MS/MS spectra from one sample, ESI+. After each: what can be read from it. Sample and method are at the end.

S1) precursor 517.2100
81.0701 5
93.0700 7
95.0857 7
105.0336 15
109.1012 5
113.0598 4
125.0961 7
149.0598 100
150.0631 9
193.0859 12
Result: Tentative composition C27H33O10+. Confidence 0.64. Retention time: 4.1 min.
Ranked candidates for C27H32O10 [M+H]+: 0.11 O=C(CCCC(=O)OCCOCCOC(=O)c1ccccc1)OCCOCCOC(=O)c1ccccc1 (in silico); 0.89 something else
Peak formulas, by exact mass: 193.0859: C11H13O3+; 149.0598: C9H9O2+; 113.0598: C6H9O2+; 109.1012: C8H13+; 105.0336: C7H5O+; 95.0857: C7H11+; 93.0700: C7H9+; 81.0701: C6H9+

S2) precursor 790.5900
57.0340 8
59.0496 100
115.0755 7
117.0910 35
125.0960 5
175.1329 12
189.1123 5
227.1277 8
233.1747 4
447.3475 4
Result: Likely CC(O)COC(C)COC(C)COC(C)COC(C)COC(C)COC(C)COC(C)COC(C)COC(C)COC(C)COC(C)COC(C)CO (C39H80O14, [M+NH4]+). Confidence 0.75. Retention time: 4.1 min.
Ranked candidates for C39H80O14 [M+NH4]+: 0.75 CC(O)COC(C)COC(C)COC(C)COC(C)COC(C)COC(C)COC(C)COC(C)COC(C)COC(C)COC(C)COC(C)CO; 0.25 something else
Peak formulas, by exact mass: 233.1747: C12H25O4+; 227.1277: C12H19O4+; 189.1123: C9H17O4+; 175.1329: C9H19O3+; 117.0910: C6H13O2+; 115.0755: C6H11O2+; 59.0496: C3H7O+; 57.0340: C3H5O+

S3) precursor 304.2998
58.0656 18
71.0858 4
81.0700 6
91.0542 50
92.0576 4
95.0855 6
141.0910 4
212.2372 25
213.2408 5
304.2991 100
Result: [M]+ of C21H38N; probably Benzododecinium, CCCCCCCCCCCC[N+](C)(C)Cc1ccccc1 or a near isomer. A better scan would help confirm this. Confidence 0.73. Retention time: 4.1 min.
Ranked candidates for C21H38N [M]+: 0.73 Benzododecinium, CCCCCCCCCCCC[N+](C)(C)Cc1ccccc1; 0.27 something else
Peak formulas, by exact mass: 304.2991: C21H38N+ precursor; 212.2372: C14H30N+; 95.0855: C7H11+; 91.0542: C7H7+; 81.0700: C6H9+; 71.0858: C5H11+; 58.0656: C3H8N+

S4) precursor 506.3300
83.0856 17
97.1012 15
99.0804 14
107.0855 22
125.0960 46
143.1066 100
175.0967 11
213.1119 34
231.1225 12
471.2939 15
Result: Tentative composition C25H48NO9+. Confidence 0.59. Retention time: 4.1 min.
Peak formulas, by exact mass: 471.2939: C25H43O8+; 231.1225: C11H19O5+; 213.1119: C11H17O4+; 175.0967: C8H15O4+; 143.1066: C8H15O2+; 107.0855: C8H11+; 99.0804: C6H11O+; 97.1012: C7H13+; 83.0856: C6H11+

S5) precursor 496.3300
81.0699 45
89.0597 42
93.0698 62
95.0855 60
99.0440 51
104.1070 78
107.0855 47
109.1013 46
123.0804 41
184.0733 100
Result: Fragments with one fitting formula: 109.1013 C8H13+, 107.0855 C8H11+, 104.1070 C5H14NO+, 95.0855 C7H11+, 93.0698 C7H9+, 89.0597 C4H9O2+, 81.0699 C6H9+. Tentative formulas, best first: C24H50NO7S+ (score 0.15, explains 100%). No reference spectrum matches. Retention time: 4.1 min.

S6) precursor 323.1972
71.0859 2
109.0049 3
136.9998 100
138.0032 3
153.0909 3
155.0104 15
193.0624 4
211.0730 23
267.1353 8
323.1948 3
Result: Likely butyl 3-dibutoxyphosphorylpropanoate, CCCCOC(=O)CCP(=O)(OCCCC)OCCCC (C15H31O5P, [M+H]+). Likely class: Organic phosphonic acids and derivatives. Confidence 0.73. Retention time: 4.1 min.
Ranked candidates for C15H31O5P [M+H]+: 0.73 butyl 3-dibutoxyphosphorylpropanoate, CCCCOC(=O)CCP(=O)(OCCCC)OCCCC; 0.27 something else
Peak formulas, by exact mass: 323.1948: C15H32O5P+ precursor; 267.1353: C11H24O5P+; 211.0730: C7H16O5P+; 193.0624: C7H14O4P+; 155.0104: C3H8O5P+; 136.9998: C3H6O4P+

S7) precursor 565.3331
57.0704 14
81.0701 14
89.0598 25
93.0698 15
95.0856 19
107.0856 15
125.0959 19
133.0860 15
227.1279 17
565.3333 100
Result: Tentative composition C29H50NaO9+. Another ion of the same compound would help confirm this. Confidence 0.70. Retention time: 4.1 min.
Peak formulas, by exact mass: 565.3333: C29H50NaO9+ precursor; 227.1279: C12H19O4+; 133.0860: C6H13O3+; 107.0856: C8H11+; 95.0856: C7H11+; 93.0698: C7H9+; 89.0598: C4H9O2+; 81.0701: C6H9+; 57.0704: C4H9+

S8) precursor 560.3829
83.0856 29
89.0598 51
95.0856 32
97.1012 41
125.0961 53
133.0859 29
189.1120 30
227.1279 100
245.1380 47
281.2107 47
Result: Tentative composition C29H54NO9+. A better scan would help confirm this. Confidence 0.73. Retention time: 4.1 min.
Peak formulas, by exact mass: 281.2107: C17H29O3+; 245.1380: C12H21O5+; 227.1279: C12H19O4+; 189.1120: C9H17O4+; 133.0859: C6H13O3+; 97.1012: C7H13+; 95.0856: C7H11+; 89.0598: C4H9O2+; 83.0856: C6H11+

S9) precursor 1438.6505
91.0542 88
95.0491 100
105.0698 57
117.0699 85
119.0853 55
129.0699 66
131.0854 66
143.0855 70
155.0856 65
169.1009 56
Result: Fragments with one fitting formula: 169.1009 C13H13+, 155.0856 C12H11+, 143.0855 C11H11+, 131.0854 C10H11+, 129.0699 C10H9+, 119.0853 C9H11+, 117.0699 C9H9+, 105.0698 C8H9+, 91.0542 C7H7+. No confident formula. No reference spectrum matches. Retention time: 4.1 min.

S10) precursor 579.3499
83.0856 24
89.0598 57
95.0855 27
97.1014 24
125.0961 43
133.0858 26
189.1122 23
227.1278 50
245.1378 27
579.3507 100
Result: Tentative composition C30H52NaO9+. Another ion of the same compound would help confirm this. Confidence 0.62. Retention time: 4.1 min.
Peak formulas, by exact mass: 579.3507: C30H52NaO9+ precursor; 245.1378: C12H21O5+; 227.1278: C12H19O4+; 189.1122: C9H17O4+; 133.0858: C6H13O3+; 97.1014: C7H13+; 95.0855: C7H11+; 89.0598: C4H9O2+; 83.0856: C6H11+

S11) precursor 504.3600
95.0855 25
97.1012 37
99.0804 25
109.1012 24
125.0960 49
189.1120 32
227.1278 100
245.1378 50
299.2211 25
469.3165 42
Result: Fragments with one fitting formula: 109.1012 C8H13+, 97.1012 C7H13+, 95.0855 C7H11+. No confident formula. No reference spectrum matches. Retention time: 4.1 min.

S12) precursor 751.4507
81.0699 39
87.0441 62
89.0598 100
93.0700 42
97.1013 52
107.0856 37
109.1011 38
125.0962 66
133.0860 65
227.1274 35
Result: Fragments with one fitting formula: 109.1011 C8H13+, 107.0856 C8H11+, 97.1013 C7H13+, 93.0700 C7H9+, 89.0598 C4H9O2+, 87.0441 C4H7O2+, 81.0699 C6H9+. Tentative formulas, best first: C41H68O10P+ (score 0.10, explains 100%). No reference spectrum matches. Retention time: 4.1 min.

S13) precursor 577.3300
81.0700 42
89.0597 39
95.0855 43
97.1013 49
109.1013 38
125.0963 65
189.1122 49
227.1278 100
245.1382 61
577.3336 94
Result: Fragments with one fitting formula: 109.1013 C8H13+, 97.1013 C7H13+, 95.0855 C7H11+, 89.0597 C4H9O2+, 81.0700 C6H9+. Tentative formulas, best first: C32H50O7P+ (score 0.23, explains 100%). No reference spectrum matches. Retention time: 4.2 min.

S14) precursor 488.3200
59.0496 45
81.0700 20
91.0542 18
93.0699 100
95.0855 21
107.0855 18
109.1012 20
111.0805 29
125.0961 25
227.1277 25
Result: Fragments with one fitting formula: 109.1012 C8H13+, 107.0855 C8H11+, 95.0855 C7H11+, 93.0699 C7H9+, 91.0542 C7H7+, 81.0700 C6H9+, 59.0496 C3H7O+. Tentative formulas, best first: C25H46NO8+ (score 0.27, explains 100%). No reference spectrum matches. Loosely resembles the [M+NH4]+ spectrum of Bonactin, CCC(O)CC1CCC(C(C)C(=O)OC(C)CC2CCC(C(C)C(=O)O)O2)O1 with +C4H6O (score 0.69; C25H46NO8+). Retention time: 4.2 min.

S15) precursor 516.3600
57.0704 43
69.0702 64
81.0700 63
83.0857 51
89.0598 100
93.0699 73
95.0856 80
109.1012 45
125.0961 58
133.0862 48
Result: Fragments with one fitting formula: 109.1012 C8H13+, 95.0856 C7H11+, 93.0699 C7H9+, 89.0598 C4H9O2+, 83.0857 C6H11+, 81.0700 C6H9+, 69.0702 C5H9+, 57.0704 C4H9+. No confident formula. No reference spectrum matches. Retention time: 4.2 min.

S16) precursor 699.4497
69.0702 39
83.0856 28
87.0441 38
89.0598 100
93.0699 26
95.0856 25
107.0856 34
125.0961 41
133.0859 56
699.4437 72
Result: Fragments with one fitting formula: 107.0856 C8H11+, 95.0856 C7H11+, 93.0699 C7H9+, 89.0598 C4H9O2+, 87.0441 C4H7O2+, 83.0856 C6H11+, 69.0702 C5H9+. No confident formula. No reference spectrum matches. Retention time: 4.2 min.

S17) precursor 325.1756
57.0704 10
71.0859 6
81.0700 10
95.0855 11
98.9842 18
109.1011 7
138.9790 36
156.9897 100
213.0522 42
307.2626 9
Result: C14H30O6P+; most likely C14H29O6P as [M+H]+. No structure assigned. Confidence 0.86. Retention time: 4.2 min.
Peak formulas, by exact mass: 213.0522: C6H14O6P+; 156.9897: C2H6O6P+; 138.9790: C2H4O5P+; 109.1011: C8H13+; 98.9842: H4O4P+; 95.0855: C7H11+; 81.0700: C6H9+; 71.0859: C5H11+; 57.0704: C4H9+

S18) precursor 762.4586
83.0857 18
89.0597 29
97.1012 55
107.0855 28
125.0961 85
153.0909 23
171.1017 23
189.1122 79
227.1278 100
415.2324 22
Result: Fragments with one fitting formula: 107.0855 C8H11+, 97.1012 C7H13+, 89.0597 C4H9O2+, 83.0857 C6H11+. No confident formula. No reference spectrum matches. Retention time: 4.2 min.

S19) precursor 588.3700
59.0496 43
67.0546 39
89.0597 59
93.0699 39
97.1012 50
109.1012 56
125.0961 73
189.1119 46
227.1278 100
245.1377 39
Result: Tentative composition C30H54NO10+. Retention time: 4.2 min.
Peak formulas, by exact mass: 245.1377: C12H21O5+; 227.1278: C12H19O4+; 189.1119: C9H17O4+; 109.1012: C8H13+; 97.1012: C7H13+; 93.0699: C7H9+; 89.0597: C4H9O2+; 67.0546: C5H7+; 59.0496: C3H7O+

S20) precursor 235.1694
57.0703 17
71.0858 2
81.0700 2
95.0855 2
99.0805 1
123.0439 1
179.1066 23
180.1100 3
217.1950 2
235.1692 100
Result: Likely 3,5-Ditert-butyl-4-hydroxybenzaldehyde, CC(C)(C)c1cc(C=O)cc(C(C)(C)C)c1O (C15H22O2, [M+H]+). Confidence 0.84. Retention time: 4.2 min.
Ranked candidates for C15H22O2 [M+H]+: 0.84 3,5-Ditert-butyl-4-hydroxybenzaldehyde, CC(C)(C)c1cc(C=O)cc(C(C)(C)C)c1O; 0.06 3,5-Di-tert-butylsalicylaldehyde, CC(C)(C)c1cc(C=O)c(O)c(C(C)(C)C)c1; 0.10 something else
Peak formulas, by exact mass: 235.1692: C15H23O2+ precursor; 179.1066: C11H15O2+; 123.0439: C7H7O2+; 99.0805: C6H11O+; 95.0855: C7H11+; 81.0700: C6H9+; 71.0858: C5H11+; 57.0703: C4H9+

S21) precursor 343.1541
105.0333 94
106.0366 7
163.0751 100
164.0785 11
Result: Tentatively Di(propylene glycol) dibenzoate, CC(COCC(C)OC(=O)c1ccccc1)OC(=O)c1ccccc1 (C20H22O5, [M+H]+). Likely class: Benzene and substituted derivatives. Confidence 0.61. Retention time: 4.2 min.
Ranked candidates for C20H22O5 [M+H]+: 0.61 Di(propylene glycol) dibenzoate, CC(COCC(C)OC(=O)c1ccccc1)OC(=O)c1ccccc1; 0.11 2-(2-benzoyloxypropoxy)propyl benzoate, CC(COC(=O)c1ccccc1)OCC(C)OC(=O)c1ccccc1; 0.10 3-(3-benzoyloxypropoxy)propyl benzoate, O=C(OCCCOCCCOC(=O)c1ccccc1)c1ccccc1; 0.09 2-(1-benzoyloxypropan-2-yloxy)propyl benzoate, CC(COC(=O)c1ccccc1)OC(C)COC(=O)c1ccccc1; 0.09 something else
Peak formulas, by exact mass: 163.0751: C10H11O2+; 105.0333: C7H5O+

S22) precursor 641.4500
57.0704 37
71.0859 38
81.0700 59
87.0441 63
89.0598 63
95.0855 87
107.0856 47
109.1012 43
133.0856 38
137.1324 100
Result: Fragments with one fitting formula: 137.1324 C10H17+, 109.1012 C8H13+, 107.0856 C8H11+, 95.0855 C7H11+, 89.0598 C4H9O2+, 87.0441 C4H7O2+, 81.0700 C6H9+, 71.0859 C5H11+, 57.0704 C4H9+. No confident formula. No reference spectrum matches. Retention time: 4.2 min.

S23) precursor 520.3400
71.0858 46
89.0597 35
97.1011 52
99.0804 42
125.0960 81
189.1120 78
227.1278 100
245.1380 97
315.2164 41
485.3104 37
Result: Tentative composition C26H51NO7P+. A better scan would help confirm this. Confidence 0.73. Retention time: 4.2 min.
Peak formulas, by exact mass: 227.1278: C12H19O4+; 189.1120: C9H17O4+; 99.0804: C6H11O+; 97.1011: C7H13+; 71.0858: C5H11+

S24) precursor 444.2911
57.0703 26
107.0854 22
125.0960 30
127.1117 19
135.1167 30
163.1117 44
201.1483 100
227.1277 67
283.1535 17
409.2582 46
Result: Fragments with one fitting formula: 135.1167 C10H15+, 107.0854 C8H11+, 57.0703 C4H9+. No confident formula. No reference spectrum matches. Retention time: 4.2 min.

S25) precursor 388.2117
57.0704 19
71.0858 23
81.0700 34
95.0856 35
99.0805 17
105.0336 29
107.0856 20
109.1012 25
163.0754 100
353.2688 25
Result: Composition C22H30NO5+; not identified further. A better scan would help confirm this. Confidence 0.96. Retention time: 4.2 min.
Peak formulas, by exact mass: 163.0754: C10H11O2+; 109.1012: C8H13+; 107.0856: C8H11+; 105.0336: C7H5O+; 99.0805: C6H11O+; 95.0856: C7H11+; 81.0700: C6H9+; 71.0858: C5H11+; 57.0704: C4H9+

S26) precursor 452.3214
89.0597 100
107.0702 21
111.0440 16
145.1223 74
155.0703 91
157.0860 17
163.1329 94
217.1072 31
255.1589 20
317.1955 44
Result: Likely Bis[2-(2-butoxyethoxy)ethyl] hexandioate, CCCCOCCOCCOC(=O)CCCCC(=O)OCCOCCOCCCC (C22H42O8, [M+NH4]+). Confidence 0.71. Retention time: 4.2 min.
Ranked candidates for C22H42O8 [M+NH4]+: 0.71 Bis[2-(2-butoxyethoxy)ethyl] hexandioate, CCCCOCCOCCOC(=O)CCCCC(=O)OCCOCCOCCCC; 0.03 bis[2-(2-butoxyethoxy)ethyl] 2-propylpropanedioate, CCCCOCCOCCOC(=O)C(CCC)C(=O)OCCOCCOCCCC; 0.26 something else
Peak formulas, by exact mass: 217.1072: C10H17O5+; 163.1329: C8H19O3+; 157.0860: C8H13O3+; 155.0703: C8H11O3+; 145.1223: C8H17O2+; 111.0440: C6H7O2+; 107.0702: C4H11O3+; 89.0597: C4H9O2+

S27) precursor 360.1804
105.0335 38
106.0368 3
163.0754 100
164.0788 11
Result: Tentatively Di(propylene glycol) dibenzoate, CC(COCC(C)OC(=O)c1ccccc1)OC(=O)c1ccccc1 (C20H22O5, [M+NH4]+). Likely class: Benzene and substituted derivatives. Confidence 0.63. Retention time: 4.2 min.
Ranked candidates for C20H22O5 [M+NH4]+: 0.63 Di(propylene glycol) dibenzoate, CC(COCC(C)OC(=O)c1ccccc1)OC(=O)c1ccccc1; 0.14 2-(2-benzoyloxypropoxy)propyl benzoate, CC(COC(=O)c1ccccc1)OCC(C)OC(=O)c1ccccc1; 0.06 2-(1-benzoyloxypropan-2-yloxy)propyl benzoate, CC(COC(=O)c1ccccc1)OC(C)COC(=O)c1ccccc1; 0.04 3-(3-benzoyloxypropoxy)propyl benzoate, O=C(OCCCOCCCOC(=O)c1ccccc1)c1ccccc1; 0.13 something else
Peak formulas, by exact mass: 163.0754: C10H11O2+; 105.0335: C7H5O+

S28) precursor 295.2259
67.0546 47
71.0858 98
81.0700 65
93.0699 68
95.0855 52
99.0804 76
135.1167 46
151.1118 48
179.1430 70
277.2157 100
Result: A weak lead: FA 18:3;O, C18H30O3, [M+H]+. Confidence 0.55. Retention time: 4.3 min.
Peak formulas, by exact mass: 277.2157: C18H29O2+; 179.1430: C12H19O+; 151.1118: C10H15O+; 135.1167: C10H15+; 99.0804: C6H11O+; 95.0855: C7H11+; 93.0699: C7H9+; 81.0700: C6H9+; 71.0858: C5H11+; 67.0546: C5H7+

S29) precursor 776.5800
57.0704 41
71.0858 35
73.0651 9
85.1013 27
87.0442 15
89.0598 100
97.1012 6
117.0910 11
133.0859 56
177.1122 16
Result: Fragments with one fitting formula: 97.1012 C7H13+, 89.0598 C4H9O2+, 87.0442 C4H7O2+, 85.1013 C6H13+, 73.0651 C4H9O+, 71.0858 C5H11+, 57.0704 C4H9+. No confident formula. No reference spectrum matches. Retention time: 4.4 min.

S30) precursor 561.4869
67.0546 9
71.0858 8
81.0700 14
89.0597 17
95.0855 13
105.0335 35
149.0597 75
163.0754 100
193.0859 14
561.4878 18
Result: Tentative composition C36H65O4+. Confidence 0.56. Retention time: 4.4 min.
Peak formulas, by exact mass: 561.4878: C36H65O4+ precursor; 193.0859: C11H13O3+; 163.0754: C10H11O2+; 149.0597: C9H9O2+; 105.0335: C7H5O+; 95.0855: C7H11+; 81.0700: C6H9+; 71.0858: C5H11+; 67.0546: C5H7+

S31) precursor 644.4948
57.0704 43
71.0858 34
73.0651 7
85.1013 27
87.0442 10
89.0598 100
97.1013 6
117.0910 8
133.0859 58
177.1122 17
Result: Tentatively CCCCCCCCCCCCOCCOCCOCCOCCOCCOCCOCCOCCOCCOCCO or a related isomer (C32H66O11, [M+NH4]+). Likely class: Organooxygen compounds. Confidence 0.54. Retention time: 4.4 min.
Ranked candidates for C32H66O11 [M+NH4]+: 0.54 CCCCCCCCCCCCOCCOCCOCCOCCOCCOCCOCCOCCOCCOCCO; 0.46 something else
Peak formulas, by exact mass: 177.1122: C8H17O4+; 133.0859: C6H13O3+; 117.0910: C6H13O2+; 97.1013: C7H13+; 89.0598: C4H9O2+; 87.0442: C4H7O2+; 85.1013: C6H13+; 73.0651: C4H9O+; 71.0858: C5H11+; 57.0704: C4H9+

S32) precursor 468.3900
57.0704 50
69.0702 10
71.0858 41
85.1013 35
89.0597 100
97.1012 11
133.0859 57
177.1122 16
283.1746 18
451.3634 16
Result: Tentatively Hexaethylene glycol monododecyl ether, CCCCCCCCCCCCOCCOCCOCCOCCOCCOCCO or a related isomer (C24H50O7, [M+NH4]+). Likely class: Organooxygen compounds. Confidence 0.56. Retention time: 4.4 min.
Ranked candidates for C24H50O7 [M+NH4]+: 0.56 Hexaethylene glycol monododecyl ether, CCCCCCCCCCCCOCCOCCOCCOCCOCCOCCO; 0.44 something else
Peak formulas, by exact mass: 451.3634: C24H51O7+; 283.1746: C12H27O7+; 97.1012: C7H13+; 85.1013: C6H13+; 71.0858: C5H11+; 69.0702: C5H9+; 57.0704: C4H9+

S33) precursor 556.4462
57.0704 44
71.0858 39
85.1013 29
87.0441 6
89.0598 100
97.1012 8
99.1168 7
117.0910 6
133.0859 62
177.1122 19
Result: [M+NH4]+ of C28H58O9; probably Octaethylene glycol monododecyl ether, CCCCCCCCCCCCOCCOCCOCCOCCOCCOCCOCCOCCO or a near isomer. Likely class: Organooxygen compounds. Confidence 0.73. Retention time: 4.4 min.
Ranked candidates for C28H58O9 [M+NH4]+: 0.73 Octaethylene glycol monododecyl ether, CCCCCCCCCCCCOCCOCCOCCOCCOCCOCCOCCOCCO; 0.27 something else
Peak formulas, by exact mass: 177.1122: C8H17O4+; 133.0859: C6H13O3+; 117.0910: C6H13O2+; 99.1168: C7H15+; 97.1012: C7H13+; 89.0598: C4H9O2+; 87.0441: C4H7O2+; 85.1013: C6H13+; 71.0858: C5H11+; 57.0704: C4H9+

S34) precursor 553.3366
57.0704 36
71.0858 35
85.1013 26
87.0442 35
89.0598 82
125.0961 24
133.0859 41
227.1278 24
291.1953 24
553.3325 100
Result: Tentative composition C28H50NaO9+. Retention time: 4.4 min.
Peak formulas, by exact mass: 553.3325: C28H50NaO9+ precursor; 291.1953: C18H27O3+; 227.1278: C12H19O4+; 133.0859: C6H13O3+; 89.0598: C4H9O2+; 87.0442: C4H7O2+; 85.1013: C6H13+; 71.0858: C5H11+; 57.0704: C4H9+

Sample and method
Source: Homo sapiens
Acquired on: Q Exactive
Study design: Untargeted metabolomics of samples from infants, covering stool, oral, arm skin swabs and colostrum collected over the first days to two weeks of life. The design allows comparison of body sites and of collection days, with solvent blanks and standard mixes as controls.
Extract: ethanol-water (9:1)
Method: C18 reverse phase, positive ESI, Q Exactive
Material: arm skin swab
Time: day 6
